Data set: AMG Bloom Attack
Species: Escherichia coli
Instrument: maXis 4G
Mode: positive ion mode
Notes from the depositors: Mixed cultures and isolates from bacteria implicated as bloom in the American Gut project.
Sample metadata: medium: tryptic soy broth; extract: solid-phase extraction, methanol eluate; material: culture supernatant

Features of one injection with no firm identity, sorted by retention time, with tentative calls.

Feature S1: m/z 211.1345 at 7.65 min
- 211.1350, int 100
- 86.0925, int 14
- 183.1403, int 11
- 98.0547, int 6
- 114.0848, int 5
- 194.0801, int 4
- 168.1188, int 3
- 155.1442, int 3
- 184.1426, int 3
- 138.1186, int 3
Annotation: Mass differences fit CO to 183.1403. Low-mass fragments fit 155.1442 C10H19O+.

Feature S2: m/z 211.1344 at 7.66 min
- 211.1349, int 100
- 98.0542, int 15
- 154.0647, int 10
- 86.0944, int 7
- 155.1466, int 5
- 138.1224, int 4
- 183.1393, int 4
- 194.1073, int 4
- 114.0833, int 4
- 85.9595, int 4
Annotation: Mass differences fit NH3 to 194.1073, CO to 183.1393.

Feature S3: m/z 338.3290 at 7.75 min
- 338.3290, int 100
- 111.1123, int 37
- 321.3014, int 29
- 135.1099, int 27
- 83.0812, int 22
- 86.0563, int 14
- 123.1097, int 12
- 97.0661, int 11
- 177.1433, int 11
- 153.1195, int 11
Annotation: Mass differences fit NH3 to 321.3014. Low-mass fragments fit 97.0661 C6H9O+.

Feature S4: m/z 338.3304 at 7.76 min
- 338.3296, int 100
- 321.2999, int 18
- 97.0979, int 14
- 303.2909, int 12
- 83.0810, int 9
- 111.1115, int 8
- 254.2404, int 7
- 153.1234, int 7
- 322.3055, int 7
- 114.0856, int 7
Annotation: Mass differences fit H2O + NH3 to 303.2909.

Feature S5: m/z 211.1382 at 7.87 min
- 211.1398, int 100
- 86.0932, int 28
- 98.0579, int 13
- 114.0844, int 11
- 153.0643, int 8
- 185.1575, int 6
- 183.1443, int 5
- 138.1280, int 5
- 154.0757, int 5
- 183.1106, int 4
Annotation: Mass differences fit CO to 183.1443. Low-mass fragments fit 138.1280 C9H16N+.

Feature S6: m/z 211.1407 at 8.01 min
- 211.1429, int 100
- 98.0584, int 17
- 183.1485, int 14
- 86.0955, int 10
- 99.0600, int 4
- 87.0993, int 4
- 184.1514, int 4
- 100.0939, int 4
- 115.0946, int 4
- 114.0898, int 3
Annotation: Low-mass fragments fit 86.0955 C5H12N+. Often a marker: 86.0955 (leucine or isoleucine immonium); isomers are possible.

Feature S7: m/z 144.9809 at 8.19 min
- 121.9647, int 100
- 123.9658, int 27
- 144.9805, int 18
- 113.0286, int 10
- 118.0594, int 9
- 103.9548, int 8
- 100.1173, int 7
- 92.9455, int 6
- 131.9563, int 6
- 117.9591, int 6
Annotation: Reads as inorganic or metal-containing ion. Estimated probability 0.80.

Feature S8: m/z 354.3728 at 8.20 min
- 354.3707, int 100 "C23H48NO+ (precursor)"
- 284.2927, int 73 "C18H38NO+"
- 285.3019, int 23
- 284.3424, int 8
- 160.0748, int 6
- 285.0282, int 6
- 182.0425, int 6
- 105.0640, int 5
- 107.0685, int 5
- 124.0856, int 5
Annotation: Tentatively amylamine-C18:0, CCCCCCCCCCCCCCCCCC(=O)NCCCCC or a related isomer (C23H47NO, [M+H]+). Estimated probability 0.53.
